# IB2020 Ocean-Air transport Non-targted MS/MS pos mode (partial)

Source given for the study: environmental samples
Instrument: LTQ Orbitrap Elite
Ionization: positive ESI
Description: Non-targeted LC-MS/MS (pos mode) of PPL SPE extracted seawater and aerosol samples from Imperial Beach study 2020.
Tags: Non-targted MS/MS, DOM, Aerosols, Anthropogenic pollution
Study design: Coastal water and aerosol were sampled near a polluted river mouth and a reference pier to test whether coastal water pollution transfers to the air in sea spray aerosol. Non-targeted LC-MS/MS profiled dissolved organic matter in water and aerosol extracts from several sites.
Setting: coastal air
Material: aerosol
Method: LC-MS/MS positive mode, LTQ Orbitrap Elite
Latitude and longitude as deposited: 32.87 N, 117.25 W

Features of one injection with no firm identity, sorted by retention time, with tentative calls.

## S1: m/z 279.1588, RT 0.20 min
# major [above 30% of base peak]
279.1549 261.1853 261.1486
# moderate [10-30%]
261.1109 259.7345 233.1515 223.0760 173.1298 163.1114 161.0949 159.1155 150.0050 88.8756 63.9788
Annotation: Best ion formula, uncertain: C16H23O4+.

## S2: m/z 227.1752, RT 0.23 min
# major [above 30% of base peak]
227.1748 [precursor] 209.1643 [C12H21N2O+] 100.1116 [C6H14N+]
Annotation: Likely formula C12H22N2O2 ([M+H]+, ion C12H23N2O2+). Estimated probability 0.84.
Possible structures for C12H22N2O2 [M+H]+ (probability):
1,8-diazacyclotetradecane-2,7-dione, O=C1CCCCC(=O)NCCCCCCN1 0.38
none of these 0.62

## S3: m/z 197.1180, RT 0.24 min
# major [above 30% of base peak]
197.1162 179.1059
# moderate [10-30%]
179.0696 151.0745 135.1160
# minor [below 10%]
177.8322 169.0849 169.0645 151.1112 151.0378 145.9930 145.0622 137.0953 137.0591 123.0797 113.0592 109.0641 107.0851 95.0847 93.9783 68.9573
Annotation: Small ions: 151.1112 C10H15O+, 137.0953 C9H13O+, 137.0591 C8H9O2+, 135.1160 C10H15+, 123.0797 C8H11O+, 113.0592 C6H9O2+, 109.0641 C7H9O+, 107.0851 C8H11+, 95.0847 C7H11+. Formula: undetermined. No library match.

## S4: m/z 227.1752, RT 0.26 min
# major [above 30% of base peak]
227.1749 [precursor] 209.1644 [C12H21N2O+] 100.1116 [C6H14N+]
Annotation: Likely formula C12H22N2O2 ([M+H]+, ion C12H23N2O2+). Estimated probability 0.84.
Possible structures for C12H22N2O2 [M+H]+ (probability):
1,8-diazacyclotetradecane-2,7-dione, O=C1CCCCC(=O)NCCCCCCN1 0.38
none of these 0.62

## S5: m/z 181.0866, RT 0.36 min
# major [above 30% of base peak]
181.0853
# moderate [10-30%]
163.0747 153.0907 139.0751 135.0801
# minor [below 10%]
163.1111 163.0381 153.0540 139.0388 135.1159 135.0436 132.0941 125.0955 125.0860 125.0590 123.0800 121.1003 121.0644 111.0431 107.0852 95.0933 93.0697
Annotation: Neutral losses: H2O to 163.0747, CO to 153.0907, C2H2O to 139.0751, CH2O2 to 135.0801. Small ions: 153.0907 C9H13O2+, 153.0540 C8H9O3+, 139.0751 C8H11O2+, 139.0388 C7H7O3+, 135.0801 C9H11O+, 125.0955 C8H13O+, 125.0590 C7H9O2+, 123.0800 C8H11O+, 121.1003 C9H13+, 121.0644 C8H9O+, 107.0852 C8H11+, 93.0697 C7H9+. Formula: undetermined. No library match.

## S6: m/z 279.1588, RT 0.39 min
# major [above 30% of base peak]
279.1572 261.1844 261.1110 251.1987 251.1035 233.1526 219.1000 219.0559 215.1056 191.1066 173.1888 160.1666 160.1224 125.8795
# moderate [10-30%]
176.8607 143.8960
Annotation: Composition C16H23O4+; not identified further. A better scan would help confirm this.

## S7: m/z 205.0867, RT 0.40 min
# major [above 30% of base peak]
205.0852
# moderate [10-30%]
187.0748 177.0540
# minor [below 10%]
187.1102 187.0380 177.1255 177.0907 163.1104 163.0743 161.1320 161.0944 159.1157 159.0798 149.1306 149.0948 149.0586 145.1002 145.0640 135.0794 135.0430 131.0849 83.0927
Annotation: Neutral losses: CO to 177.0907. Small ions: 145.1002 C11H13+, 135.0794 C9H11O+, 131.0849 C10H11+. Formula: undetermined. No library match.

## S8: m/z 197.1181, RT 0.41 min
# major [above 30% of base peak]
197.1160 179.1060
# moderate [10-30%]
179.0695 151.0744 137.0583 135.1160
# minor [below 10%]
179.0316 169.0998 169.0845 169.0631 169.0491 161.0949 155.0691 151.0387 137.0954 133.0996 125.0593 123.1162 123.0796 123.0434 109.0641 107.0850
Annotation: Small ions: 137.0954 C9H13O+, 135.1160 C10H15+, 125.0593 C7H9O2+, 123.1162 C9H15+, 123.0796 C8H11O+, 123.0434 C7H7O2+, 109.0641 C7H9O+, 107.0850 C8H11+. Formula: undetermined. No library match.

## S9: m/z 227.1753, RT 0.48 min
# major [above 30% of base peak]
227.1749 [precursor] 209.1644 [C12H21N2O+] 100.1116 [C6H14N+]
Annotation: Likely formula C12H22N2O2 ([M+H]+, ion C12H23N2O2+). Estimated probability 0.84.
Possible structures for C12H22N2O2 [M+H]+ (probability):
1,8-diazacyclotetradecane-2,7-dione, O=C1CCCCC(=O)NCCCCCCN1 0.38
none of these 0.62

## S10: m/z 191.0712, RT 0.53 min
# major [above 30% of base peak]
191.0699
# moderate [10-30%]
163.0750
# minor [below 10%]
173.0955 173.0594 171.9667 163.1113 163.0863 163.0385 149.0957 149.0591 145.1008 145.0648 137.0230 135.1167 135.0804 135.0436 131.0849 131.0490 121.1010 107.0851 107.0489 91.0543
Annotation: Neutral losses: H2O to 173.0594, CO to 163.0750, CH2O2 to 145.0648, C2H4O2 to 131.0490. Small ions: 131.0849 C10H11+, 107.0489 C7H7O+, 91.0543 C7H7+. Formula: undetermined. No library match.

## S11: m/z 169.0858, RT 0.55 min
# major [above 30% of base peak]
169.0858 [precursor]
# moderate [10-30%]
151.0754 [C9H11O2+] 141.0539 [C7H9O3+] 123.0798 [C8H11O+] 90.9762
# minor [below 10%]
151.0391 127.0751 [C7H11O2+] 116.8426 111.0440 [C6H7O2+] 109.0650 [C7H9O+] 109.0282 [C6H5O2+] 97.9565 95.0854 [C7H11+] 62.9909 61.0082 56.0493
Annotation: Likely formula C9H12O3 ([M+H]+, ion C9H13O3+). Estimated probability 0.85.

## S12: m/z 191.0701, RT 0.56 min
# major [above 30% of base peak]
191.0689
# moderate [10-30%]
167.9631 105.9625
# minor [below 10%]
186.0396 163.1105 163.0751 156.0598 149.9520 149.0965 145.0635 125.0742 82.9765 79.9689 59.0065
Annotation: Best ion formula, uncertain: C11H11O3+. A better scan would help confirm this.

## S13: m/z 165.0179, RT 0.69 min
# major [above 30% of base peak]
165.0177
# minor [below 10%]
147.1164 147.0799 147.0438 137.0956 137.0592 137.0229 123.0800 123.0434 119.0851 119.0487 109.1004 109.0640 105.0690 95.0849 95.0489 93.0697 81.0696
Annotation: Neutral losses: CO to 137.0229. Formula: undetermined. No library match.

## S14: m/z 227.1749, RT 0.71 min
# major [above 30% of base peak]
227.1750 [precursor] 209.1645 [C12H21N2O+] 100.1117 [C6H14N+]
Annotation: Likely formula C12H22N2O2 ([M+H]+, ion C12H23N2O2+). Estimated probability 0.84.
Possible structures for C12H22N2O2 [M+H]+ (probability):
1,8-diazacyclotetradecane-2,7-dione, O=C1CCCCC(=O)NCCCCCCN1 0.38
none of these 0.62

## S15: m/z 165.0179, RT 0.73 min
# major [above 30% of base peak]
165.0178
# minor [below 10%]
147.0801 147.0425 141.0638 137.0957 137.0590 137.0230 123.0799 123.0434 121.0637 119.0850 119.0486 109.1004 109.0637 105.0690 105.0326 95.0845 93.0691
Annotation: Neutral losses: CO to 137.0230. Small ions: 105.0326 C7H5O+. Formula: undetermined. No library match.

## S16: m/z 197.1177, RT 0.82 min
# major [above 30% of base peak]
197.1165 [precursor] 179.1060 [C11H15O2+]
# moderate [10-30%]
161.0960 [C11H13O+] 151.0746 [C9H11O2+] 137.0957 [C9H13O+] 137.0591 [C8H9O2+] 135.1164 [C10H15+] 123.0799 [C8H11O+]
# minor [below 10%]
179.0696 179.0329 169.1003 169.0851 [C9H13O3+] 169.0489 165.0537 155.1059 [C9H15O2+] 155.0696 [C8H11O3+] 151.1107 [C10H15O+] 151.0383 133.1011 [C10H13+] 123.0437 [C7H7O2+] 109.0643 [C7H9O+] 107.0851 [C8H11+]
Annotation: Tentatively Loliolide, CC1(C)CC(O)CC2(C)OC(=O)C=C12 (C11H16O3, [M+H]+). Estimated probability 0.58.
Possible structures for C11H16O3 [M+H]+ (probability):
Loliolide, CC1(C)CC(O)CC2(C)OC(=O)C=C12 0.58
none of these 0.42

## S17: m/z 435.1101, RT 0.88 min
# major [above 30% of base peak]
435.1090 [precursor]
# moderate [10-30%]
403.0828 [C14H20NaO12+] 329.0844 [C14H17O9+] 245.0625 [C8H14NaO7+]
# minor [below 10%]
417.0958 370.0135 359.0912 358.7338 326.3722 303.0677 [C10H16NaO9+] 264.7760 218.7878 213.0371 196.0267 168.0452 153.0145 [C5H6NaO4+] 145.0876 141.8891 101.9865 98.9840 95.0212 63.0058
Annotation: Best ion formula, uncertain: C15H24NaO13+. Estimated probability 0.81.
Possible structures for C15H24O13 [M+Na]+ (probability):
COCC1OC(C(=O)O)C(OC2OC(C(=O)O)C(OC)C(O)C2O)C(O)C1O 0.14
COC1OC(C(=O)O)C(OC2OC(C(=O)O)C(OC)C(O)C2O)C(OC)C1O 0.04
COC1OC(C(=O)O)C(OCC2OC(C(=O)O)C(OC)C(O)C2O)C(O)C1O 0.04
CCOC1OC(C(=O)O)C(OC2OC(C(=O)O)C(OC)C(O)C2O)C(O)C1O 0.03
none of these 0.75

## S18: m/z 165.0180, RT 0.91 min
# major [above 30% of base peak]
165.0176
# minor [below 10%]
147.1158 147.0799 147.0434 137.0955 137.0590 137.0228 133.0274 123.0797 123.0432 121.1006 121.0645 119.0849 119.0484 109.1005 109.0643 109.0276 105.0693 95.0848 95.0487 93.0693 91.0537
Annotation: Neutral losses: CO to 137.0228. Small ions: 109.0276 C6H5O2+. Formula: undetermined. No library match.

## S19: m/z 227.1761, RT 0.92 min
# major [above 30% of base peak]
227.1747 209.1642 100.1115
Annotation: Neutral losses: H2O to 209.1642. Small ions: 100.1115 C6H14N+. Formula: undetermined. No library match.

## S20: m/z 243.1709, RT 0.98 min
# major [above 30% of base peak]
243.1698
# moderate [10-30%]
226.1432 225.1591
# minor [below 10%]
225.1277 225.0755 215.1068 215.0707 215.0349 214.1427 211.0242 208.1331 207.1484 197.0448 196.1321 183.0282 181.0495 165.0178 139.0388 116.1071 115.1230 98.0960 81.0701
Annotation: Neutral losses: NH3 to 226.1432, H2O to 225.1591, H2O + NH3 to 208.1331. Small ions: 98.0960 C6H12N+, 81.0701 C6H9+. Formula: undetermined. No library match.

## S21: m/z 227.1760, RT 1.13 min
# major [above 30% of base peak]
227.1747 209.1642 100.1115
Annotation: Neutral losses: H2O to 209.1642. Small ions: 100.1115 C6H14N+. Formula: undetermined. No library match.

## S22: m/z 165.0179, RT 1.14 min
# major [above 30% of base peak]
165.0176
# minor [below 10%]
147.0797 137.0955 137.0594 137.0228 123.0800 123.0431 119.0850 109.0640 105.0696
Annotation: Neutral losses: CO to 137.0228. Formula: undetermined. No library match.
